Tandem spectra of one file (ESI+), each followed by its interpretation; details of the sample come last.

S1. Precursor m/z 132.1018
132.1018 (85) [C6H14NO2+ (precursor)]
88.0758 (75) [C4H10NO+]
86.0965 (999) [C5H12N+]
72.9342 (59)
69.0698 (104) [C5H9+]
44.0492 (88) [C2H6N+]
Interpretation: Ion C6H14NO2+, likely [M+H]+ of C6H13NO2; structure open. RT 20.0 min. Energy setting: 50.
Ranked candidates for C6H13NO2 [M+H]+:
  0.30 Isoleucine, CCC(C)C(N)C(=O)O
  0.04 Leucine, CC(C)CC(N)C(=O)O
  0.66 other

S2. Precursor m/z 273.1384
273.1376 (290) [C19H17N2+ (precursor)]
260.9538 (267)
180.0811 (999) [C13H10N+]
167.0724 (534) [C12H9N+•]
68.0907 (299)
Interpretation: Best ion formula, uncertain: C19H17N2+. RT 20.0 min. Energy setting: 50.

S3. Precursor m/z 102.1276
102.1276 (999) [C6H16N+ (precursor)]
74.0963 (128) [C4H12N+]
70.9845 (27)
58.0650 (67) [C3H8N+]
Interpretation: Ion C6H16N+, likely [M+H]+ of C6H15N; structure open. Class: Organonitrogen compounds. RT 20.0 min. Energy setting: 50.
Ranked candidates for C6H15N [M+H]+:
  0.41 Triethylamine, CCN(CC)CC
  0.21 hexylamine, CCCCCCN
  0.38 other

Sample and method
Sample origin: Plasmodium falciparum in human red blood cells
MS platform: Thermo Orbitrap Exploris 240
Material: red blood cells
Health: infected
Time: 12 h
Strain: PfD7-GFP
Treatment: vehicle (DMSO)
This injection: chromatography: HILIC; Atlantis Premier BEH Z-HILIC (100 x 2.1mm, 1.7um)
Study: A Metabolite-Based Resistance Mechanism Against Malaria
